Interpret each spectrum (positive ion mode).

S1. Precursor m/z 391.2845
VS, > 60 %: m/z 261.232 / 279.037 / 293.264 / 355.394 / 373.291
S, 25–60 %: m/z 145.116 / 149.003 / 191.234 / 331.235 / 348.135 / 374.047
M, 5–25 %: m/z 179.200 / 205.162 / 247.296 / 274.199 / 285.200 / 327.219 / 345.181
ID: Tentative composition C24H39O4+. A better scan would help confirm this. It comes off at 63.5 min.

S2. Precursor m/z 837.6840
VS, > 60 %: m/z 654.615 [C42H81NNaO2+]
S, 25–60 %: m/z 778.608 [C44H86NNaO6P+ loss of C3H9N]
M, 5–25 %: m/z 146.982 [C2H5NaO4P+]
W, ≤ 5 %: m/z 837.680 [precursor]
ID: Probably SM 42:1;O2, C47H95N2O6P, as [M+Na]+. It comes off at 63.6 min.

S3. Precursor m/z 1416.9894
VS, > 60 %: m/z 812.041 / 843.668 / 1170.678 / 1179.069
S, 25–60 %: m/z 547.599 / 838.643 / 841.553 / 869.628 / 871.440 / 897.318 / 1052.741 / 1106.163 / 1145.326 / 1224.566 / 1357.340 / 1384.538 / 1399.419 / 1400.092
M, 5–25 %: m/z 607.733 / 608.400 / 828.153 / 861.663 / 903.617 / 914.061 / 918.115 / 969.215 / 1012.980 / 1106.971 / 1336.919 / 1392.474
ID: Tentative composition C77H144NO17P2+. A better scan would help confirm this. Some main peaks are unassigned, so the spectrum may be mixed. It comes off at 63.7 min.

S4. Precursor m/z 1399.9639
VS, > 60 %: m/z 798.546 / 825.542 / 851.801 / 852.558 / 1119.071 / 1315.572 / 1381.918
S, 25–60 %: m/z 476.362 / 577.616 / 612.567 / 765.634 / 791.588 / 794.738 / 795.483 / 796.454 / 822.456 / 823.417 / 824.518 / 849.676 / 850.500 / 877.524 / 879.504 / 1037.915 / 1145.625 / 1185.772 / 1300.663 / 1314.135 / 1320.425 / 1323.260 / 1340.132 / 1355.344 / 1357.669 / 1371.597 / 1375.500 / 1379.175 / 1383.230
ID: Tentative composition C77H141O17P2+. This ion alone may not settle the call. Some main peaks are unassigned, so the spectrum may be mixed. It comes off at 63.8 min.

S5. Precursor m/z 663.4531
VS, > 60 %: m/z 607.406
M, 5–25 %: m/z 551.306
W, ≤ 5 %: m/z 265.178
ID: Ion formula C42H64O4P+; adduct and structure open. A better scan would help confirm this. It comes off at 63.8 min.

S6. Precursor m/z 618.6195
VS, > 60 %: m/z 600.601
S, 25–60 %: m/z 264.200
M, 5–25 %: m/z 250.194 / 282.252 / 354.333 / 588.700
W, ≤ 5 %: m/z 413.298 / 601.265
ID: Ion formula C41H80NO2+; adduct and structure open. A better scan would help confirm this. It comes off at 63.9 min.

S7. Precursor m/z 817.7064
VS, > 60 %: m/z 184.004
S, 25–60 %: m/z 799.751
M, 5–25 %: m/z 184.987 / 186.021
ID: Tentative composition C47H96N2O6P+. What was isolated is the M+2 isotope of that ion. It comes off at 63.9 min.

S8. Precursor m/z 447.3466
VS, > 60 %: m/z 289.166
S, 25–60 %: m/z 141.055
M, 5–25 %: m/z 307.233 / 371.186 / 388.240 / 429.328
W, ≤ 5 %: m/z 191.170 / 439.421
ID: Tentative composition C28H47O4+. This ion alone may not settle the call. Some main peaks are unassigned, so the spectrum may be mixed. It comes off at 63.9 min.

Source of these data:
Organism: Homo sapiens
Mass spectrometer: LTQ Orbitrap Velos
Time: 0 h
Treatment: mock infection
Material: cultured lung cells, lipid extract
Method: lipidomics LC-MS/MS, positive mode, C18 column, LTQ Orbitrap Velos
Strain: Calu-3
Extract: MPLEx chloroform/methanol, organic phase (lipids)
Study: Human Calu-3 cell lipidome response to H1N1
